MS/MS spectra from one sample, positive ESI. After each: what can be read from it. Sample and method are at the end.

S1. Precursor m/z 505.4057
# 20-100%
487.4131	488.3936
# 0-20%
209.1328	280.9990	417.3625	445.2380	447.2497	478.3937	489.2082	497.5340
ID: Tentative composition C30H53N2O4+. A better scan would help confirm this. Eluted at 87.6 min.

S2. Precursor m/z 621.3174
# 20-100%
509.2703	565.2953 [C30H47O6P2+ (loss of C3H4O)]
# 0-20%
241.2161 [C15H29O2+]	271.2482	279.1141 [C8H25O6P2+]	335.2250 [C20H31O4+]	427.1140 [C19H25O7P2+ (loss of C14H26)]	433.1878	453.2650
ID: Likely formula C33H50O7P2 ([M+H]+, ion C33H51O7P2+). Class: Benzene and substituted derivatives. A better scan would help confirm this. Eluted at 88.1 min.
Structure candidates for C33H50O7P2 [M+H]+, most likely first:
  CC(C)(C)c1ccc(OP2OCC3(CO2)COP(=O)(Oc2ccc(C(C)(C)C)cc2C(C)(C)C)OC3)c(C(C)(C)C)c1, p=0.29
  CC(C)(C)c1ccc(OP2(=O)OCC3(CO2)COP(=O)(c2ccc(C(C)(C)C)cc2C(C)(C)C)OC3)c(C(C)(C)C)c1 (in silico), p=0.03
  none of these, p=0.68

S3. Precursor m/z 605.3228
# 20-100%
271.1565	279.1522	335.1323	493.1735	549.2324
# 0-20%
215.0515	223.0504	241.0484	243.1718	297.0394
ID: Composition C33H51O6P2+; not identified further. A better scan would help confirm this. Eluted at 88.7 min.

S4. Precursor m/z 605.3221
# 20-100%
271.1589	279.1678	335.1824 [C19H28O3P+]	493.2104	549.3194
# 0-20%
215.1518	223.0432	241.0950	243.1284 [C9H25O3P2+]	297.0854
ID: [M+H]+ of C33H50O6P2, probably Bis (2,4-di-tert-butylphenyl) pentaerythritol diphosphite, CC(C)(C)c1ccc(OP2OCC3(CO2)COP(Oc2ccc(C(C)(C)C)cc2C(C)(C)C)OC3)c(C(C)(C)C)c1. A better scan would help confirm this. Eluted at 85.5 min.
Structure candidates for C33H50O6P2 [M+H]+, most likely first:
  Bis (2,4-di-tert-butylphenyl) pentaerythritol diphosphite, CC(C)(C)c1ccc(OP2OCC3(CO2)COP(Oc2ccc(C(C)(C)C)cc2C(C)(C)C)OC3)c(C(C)(C)C)c1, p=0.73
  none of these, p=0.27

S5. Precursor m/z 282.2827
# 20-100%
247.2446 [C18H31+ (loss of H2O + NH3)]	265.2555 [C18H33O+ (loss of NH3)]	282.2821 [precursor]
# 0-20%
95.0866 [C7H11+ (loss of C11H25NO)]	97.1022 [C7H13+ (loss of C11H23NO)]	111.1180 [C8H15+ (loss of C10H21NO)]	114.0925 [C6H12NO+ (loss of C12H24)]	128.1083 [C7H14NO+ (loss of C11H22)]	135.1182 [C10H15+ (loss of C8H21NO)]	149.1339 [C11H17+ (loss of C7H19NO)]
ID: A weak lead: FA 18:1 amide, C18H35NO, [M+H]+. Eluted at 88.6 min.

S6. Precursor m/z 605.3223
# 20-100%
271.1994	279.1330	335.2033	493.2049	549.2947 [C30H47O5P2+ (loss of C3H4O)]
# 0-20%
215.0990	223.0605	241.1042 [C19H13+]	297.1330 [C22H17O+]	353.2272 [C20H34O3P+]
ID: [M+H]+ of C33H50O6P2, probably Bis (2,4-di-tert-butylphenyl) pentaerythritol diphosphite, CC(C)(C)c1ccc(OP2OCC3(CO2)COP(Oc2ccc(C(C)(C)C)cc2C(C)(C)C)OC3)c(C(C)(C)C)c1. A better scan would help confirm this. Eluted at 87.7 min.
Structure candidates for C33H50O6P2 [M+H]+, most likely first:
  Bis (2,4-di-tert-butylphenyl) pentaerythritol diphosphite, CC(C)(C)c1ccc(OP2OCC3(CO2)COP(Oc2ccc(C(C)(C)C)cc2C(C)(C)C)OC3)c(C(C)(C)C)c1, p=0.73
  none of these, p=0.27

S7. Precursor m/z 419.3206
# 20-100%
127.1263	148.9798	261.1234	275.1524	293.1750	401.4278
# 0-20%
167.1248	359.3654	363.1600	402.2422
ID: Tentative composition C26H43O4+. A better scan would help confirm this. Much of the strong signal is not assigned to this ion. Eluted at 88.5 min.

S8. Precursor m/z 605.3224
# 20-100%
271.1771	279.1149	335.1773	493.1905 [C25H35O6P2+ (loss of C8H16)]	549.2399
# 0-20%
215.1387	222.9762	241.1369	297.1067	353.2495
ID: [M+H]+ of C33H50O6P2, probably Bis (2,4-di-tert-butylphenyl) pentaerythritol diphosphite, CC(C)(C)c1ccc(OP2OCC3(CO2)COP(Oc2ccc(C(C)(C)C)cc2C(C)(C)C)OC3)c(C(C)(C)C)c1. Class: Benzene and substituted derivatives. A better scan would help confirm this. Eluted at 84.4 min.
Structure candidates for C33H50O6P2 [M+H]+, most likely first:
  Bis (2,4-di-tert-butylphenyl) pentaerythritol diphosphite, CC(C)(C)c1ccc(OP2OCC3(CO2)COP(Oc2ccc(C(C)(C)C)cc2C(C)(C)C)OC3)c(C(C)(C)C)c1, p=0.73
  none of these, p=0.27

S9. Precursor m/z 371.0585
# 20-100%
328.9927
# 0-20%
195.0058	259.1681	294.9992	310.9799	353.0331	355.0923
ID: Reads as inorganic or metal-containing ion. A better scan would help confirm this. Eluted at 84.3 min.

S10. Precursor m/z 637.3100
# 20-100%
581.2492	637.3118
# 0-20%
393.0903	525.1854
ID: Losses from the precursor: C4H8 to 581.2492. Candidate ion formulas, none certain: C29H49O15+ (100% of fragment height). Eluted at 85.6 min.

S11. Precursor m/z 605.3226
# 20-100%
271.1441	279.0497	335.1232 [C14H25O5P2+]	493.2204	549.2059
# 0-20%
215.1371	223.0244	241.0497	297.0998	353.1196
ID: [M+H]+ of C33H50O6P2, probably Bis (2,4-di-tert-butylphenyl) pentaerythritol diphosphite, CC(C)(C)c1ccc(OP2OCC3(CO2)COP(Oc2ccc(C(C)(C)C)cc2C(C)(C)C)OC3)c(C(C)(C)C)c1. Class: Benzene and substituted derivatives. A better scan would help confirm this. Eluted at 89.8 min.
Structure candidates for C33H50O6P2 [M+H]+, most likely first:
  Bis (2,4-di-tert-butylphenyl) pentaerythritol diphosphite, CC(C)(C)c1ccc(OP2OCC3(CO2)COP(Oc2ccc(C(C)(C)C)cc2C(C)(C)C)OC3)c(C(C)(C)C)c1, p=0.73
  none of these, p=0.27

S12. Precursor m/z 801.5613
# 20-100%
219.1487 [C8H19N4O3+]	784.7610
# 0-20%
203.0913	219.7882	728.6830	784.0231
ID: Likely Irganox 3114, CC(C)(C)c1cc(Cn2c(=O)n(Cc3cc(C(C)(C)C)c(O)c(C(C)(C)C)c3)c(=O)n(Cc3cc(C(C)(C)C)c(O)c(C(C)(C)C)c3)c2=O)cc(C(C)(C)C)c1O or a close isomer (C48H69N3O6, [M+NH4]+). A better scan would help confirm this. Eluted at 87.6 min.
Structure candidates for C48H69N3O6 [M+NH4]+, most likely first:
  Irganox 3114, CC(C)(C)c1cc(Cn2c(=O)n(Cc3cc(C(C)(C)C)c(O)c(C(C)(C)C)c3)c(=O)n(Cc3cc(C(C)(C)C)c(O)c(C(C)(C)C)c3)c2=O)cc(C(C)(C)C)c1O, p=0.33
  none of these, p=0.67

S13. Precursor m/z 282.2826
# 20-100%
247.2447 [C18H31+ (loss of H2O + NH3)]	265.2556 [C18H33O+ (loss of NH3)]	282.2823 [precursor]
# 0-20%
95.0866 [C7H11+ (loss of C11H25NO)]	97.1023 [C7H13+ (loss of C11H23NO)]	111.1181 [C8H15+ (loss of C10H21NO)]	114.0926 [C6H12NO+ (loss of C12H24)]	128.1084 [C7H14NO+ (loss of C11H22)]	135.1183 [C10H15+ (loss of C8H21NO)]	149.1341 [C11H17+ (loss of C7H19NO)]
ID: A weak lead: FA 18:1 amide, C18H35NO, [M+H]+. Eluted at 86.4 min.

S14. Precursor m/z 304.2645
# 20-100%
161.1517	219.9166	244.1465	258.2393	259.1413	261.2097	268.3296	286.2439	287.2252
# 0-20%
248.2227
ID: Composition C18H35NNaO+; not identified further. This ion alone may not settle the call. Much of the strong signal is not assigned to this ion. Eluted at 89.2 min.

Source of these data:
Organism: Mus musculus
Instrument: LTQ Orbitrap Velos
Preparation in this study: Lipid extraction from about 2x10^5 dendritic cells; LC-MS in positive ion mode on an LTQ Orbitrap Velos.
Sample metadata: material: dendritic cells; time: 0 h; method: lipidomics, positive mode, LTQ Orbitrap Velos; treatment: untreated
Project: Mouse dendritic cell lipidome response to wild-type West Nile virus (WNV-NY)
Keywords: omics, proteomics, West Nile virus
